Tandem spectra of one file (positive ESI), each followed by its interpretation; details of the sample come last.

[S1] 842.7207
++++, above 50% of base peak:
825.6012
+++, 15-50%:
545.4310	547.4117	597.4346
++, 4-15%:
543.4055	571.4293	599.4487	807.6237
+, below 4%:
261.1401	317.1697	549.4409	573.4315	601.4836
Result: Composition C53H96NO6+; not identified further. A better scan would help confirm this. Much of the strong signal is not assigned to this ion. RT = 1574 s

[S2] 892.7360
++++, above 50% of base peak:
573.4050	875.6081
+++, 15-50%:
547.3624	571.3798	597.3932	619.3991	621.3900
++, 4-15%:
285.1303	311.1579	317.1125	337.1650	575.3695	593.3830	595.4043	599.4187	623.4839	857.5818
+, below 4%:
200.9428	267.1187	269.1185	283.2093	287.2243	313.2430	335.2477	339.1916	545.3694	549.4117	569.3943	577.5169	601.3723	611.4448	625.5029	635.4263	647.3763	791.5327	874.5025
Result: Ion formula probably C57H98NO6+. Much of the strong signal is not assigned to this ion. RT = 1576 s

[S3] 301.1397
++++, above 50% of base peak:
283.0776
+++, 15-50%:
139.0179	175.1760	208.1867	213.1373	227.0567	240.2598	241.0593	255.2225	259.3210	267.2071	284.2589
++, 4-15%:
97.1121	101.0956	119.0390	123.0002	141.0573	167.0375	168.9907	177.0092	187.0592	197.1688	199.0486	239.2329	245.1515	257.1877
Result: Ion formula probably C16H22NaO4+. A better scan would help confirm this. RT = 1578 s

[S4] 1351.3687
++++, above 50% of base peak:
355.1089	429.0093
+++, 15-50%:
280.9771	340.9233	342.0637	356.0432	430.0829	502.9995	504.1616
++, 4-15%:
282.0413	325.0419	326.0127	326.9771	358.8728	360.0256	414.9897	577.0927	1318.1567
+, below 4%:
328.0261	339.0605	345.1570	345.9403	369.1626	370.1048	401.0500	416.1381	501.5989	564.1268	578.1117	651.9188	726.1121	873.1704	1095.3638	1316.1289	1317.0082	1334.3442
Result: Reads as siloxane background ion. A better scan would help confirm this. Confidence 0.93. RT = 1581 s

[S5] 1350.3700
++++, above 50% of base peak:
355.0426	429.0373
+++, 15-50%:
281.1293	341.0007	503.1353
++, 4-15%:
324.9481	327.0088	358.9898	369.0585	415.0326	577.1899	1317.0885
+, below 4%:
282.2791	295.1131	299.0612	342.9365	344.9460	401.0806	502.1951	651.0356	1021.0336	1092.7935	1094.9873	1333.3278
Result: Reads as siloxane background ion. A better scan would help confirm this. Confidence 0.93. RT = 1581 s

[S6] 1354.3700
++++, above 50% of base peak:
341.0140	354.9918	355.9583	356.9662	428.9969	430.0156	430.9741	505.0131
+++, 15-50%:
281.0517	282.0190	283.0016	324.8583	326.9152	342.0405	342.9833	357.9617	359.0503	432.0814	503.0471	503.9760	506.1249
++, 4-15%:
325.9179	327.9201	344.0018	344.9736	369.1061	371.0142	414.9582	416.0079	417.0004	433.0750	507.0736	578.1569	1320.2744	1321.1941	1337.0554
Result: Reads as siloxane background ion. A better scan would help confirm this. Confidence 0.90. RT = 1581 s

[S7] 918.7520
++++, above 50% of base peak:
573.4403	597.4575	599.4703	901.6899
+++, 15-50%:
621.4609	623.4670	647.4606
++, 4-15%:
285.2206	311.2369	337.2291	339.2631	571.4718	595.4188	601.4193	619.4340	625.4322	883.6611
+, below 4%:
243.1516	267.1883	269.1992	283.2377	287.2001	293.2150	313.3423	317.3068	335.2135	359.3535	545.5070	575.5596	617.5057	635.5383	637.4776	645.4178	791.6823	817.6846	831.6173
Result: Ion formula probably C59H100NO6+. RT = 1583 s

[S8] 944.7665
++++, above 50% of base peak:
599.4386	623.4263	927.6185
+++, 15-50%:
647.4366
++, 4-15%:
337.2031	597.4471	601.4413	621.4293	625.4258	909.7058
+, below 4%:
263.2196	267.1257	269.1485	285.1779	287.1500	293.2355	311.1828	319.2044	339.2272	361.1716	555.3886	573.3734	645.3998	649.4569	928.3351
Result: Ion formula probably C61H102NO6+. RT = 1585 s

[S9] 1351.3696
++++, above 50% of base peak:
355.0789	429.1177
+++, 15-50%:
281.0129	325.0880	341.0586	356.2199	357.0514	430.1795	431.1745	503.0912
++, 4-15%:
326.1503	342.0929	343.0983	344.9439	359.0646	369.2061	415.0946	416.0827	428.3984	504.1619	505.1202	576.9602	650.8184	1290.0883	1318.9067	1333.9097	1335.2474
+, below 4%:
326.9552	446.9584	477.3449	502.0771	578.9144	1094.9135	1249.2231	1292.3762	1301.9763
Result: Reads as siloxane background ion. A better scan would help confirm this. Confidence 0.93. RT = 1589 s

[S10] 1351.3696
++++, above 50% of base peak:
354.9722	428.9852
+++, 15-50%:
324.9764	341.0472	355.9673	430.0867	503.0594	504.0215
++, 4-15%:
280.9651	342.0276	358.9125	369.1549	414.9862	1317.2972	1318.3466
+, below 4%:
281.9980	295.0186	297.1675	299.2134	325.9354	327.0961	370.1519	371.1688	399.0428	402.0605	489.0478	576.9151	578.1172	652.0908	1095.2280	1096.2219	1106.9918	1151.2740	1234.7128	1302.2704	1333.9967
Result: Reads as siloxane background ion. A better scan would help confirm this. Confidence 0.93. RT = 1589 s

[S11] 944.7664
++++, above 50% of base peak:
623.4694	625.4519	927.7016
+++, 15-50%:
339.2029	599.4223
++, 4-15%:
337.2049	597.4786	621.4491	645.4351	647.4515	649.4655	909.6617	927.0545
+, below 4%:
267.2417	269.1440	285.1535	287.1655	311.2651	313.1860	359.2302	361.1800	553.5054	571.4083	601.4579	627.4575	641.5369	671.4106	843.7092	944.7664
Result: Ion formula probably C61H102NO6+. RT = 1593 s

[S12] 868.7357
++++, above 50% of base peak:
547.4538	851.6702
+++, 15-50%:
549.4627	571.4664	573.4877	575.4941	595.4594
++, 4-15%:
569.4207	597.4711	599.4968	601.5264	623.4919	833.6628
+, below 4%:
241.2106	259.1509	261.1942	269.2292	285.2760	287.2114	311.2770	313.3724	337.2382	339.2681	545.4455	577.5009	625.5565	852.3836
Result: Composition C55H98NO6+; not identified further. Much of the strong signal is not assigned to this ion. RT = 1594 s

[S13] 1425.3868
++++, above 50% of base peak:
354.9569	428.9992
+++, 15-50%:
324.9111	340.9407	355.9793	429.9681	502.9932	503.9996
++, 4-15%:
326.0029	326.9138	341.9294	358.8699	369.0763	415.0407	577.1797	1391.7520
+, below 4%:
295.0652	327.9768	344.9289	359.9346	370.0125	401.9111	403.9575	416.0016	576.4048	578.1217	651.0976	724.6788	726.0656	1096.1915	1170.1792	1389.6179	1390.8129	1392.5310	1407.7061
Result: Reads as siloxane background ion. A better scan would help confirm this. Confidence 0.93. RT = 1597 s

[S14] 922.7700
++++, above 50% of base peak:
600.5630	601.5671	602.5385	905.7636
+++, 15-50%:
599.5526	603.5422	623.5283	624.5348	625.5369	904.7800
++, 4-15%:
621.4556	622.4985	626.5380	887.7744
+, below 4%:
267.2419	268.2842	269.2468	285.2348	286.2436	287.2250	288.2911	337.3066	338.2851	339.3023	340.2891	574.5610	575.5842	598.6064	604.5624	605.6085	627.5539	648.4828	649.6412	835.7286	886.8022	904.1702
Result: Ion formula probably C59H102NO6+. The selected precursor is its M+2 isotope peak. Confidence 0.77. RT = 1600 s

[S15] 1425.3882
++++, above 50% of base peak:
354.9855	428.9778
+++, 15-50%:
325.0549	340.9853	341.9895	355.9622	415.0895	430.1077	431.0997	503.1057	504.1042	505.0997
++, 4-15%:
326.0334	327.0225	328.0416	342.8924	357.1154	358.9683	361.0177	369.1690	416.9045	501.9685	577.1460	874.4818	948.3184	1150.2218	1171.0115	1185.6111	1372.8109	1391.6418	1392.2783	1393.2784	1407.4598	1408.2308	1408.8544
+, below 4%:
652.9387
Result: Reads as siloxane background ion. A better scan would help confirm this. Confidence 0.93. RT = 1605 s

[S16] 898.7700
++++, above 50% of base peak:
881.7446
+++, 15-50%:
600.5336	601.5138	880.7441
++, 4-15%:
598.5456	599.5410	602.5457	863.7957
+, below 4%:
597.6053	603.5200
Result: Ion formula probably C57H102NO6+. The selected precursor is its M+2 isotope peak. Confidence 0.75. RT = 1606 s

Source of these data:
Organism or sample type: Homo sapiens
MS platform: LTQ Velos ETD
Clinical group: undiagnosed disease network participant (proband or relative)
Method: LC-MS/MS lipidomics positive mode
Material: blood plasma
Project: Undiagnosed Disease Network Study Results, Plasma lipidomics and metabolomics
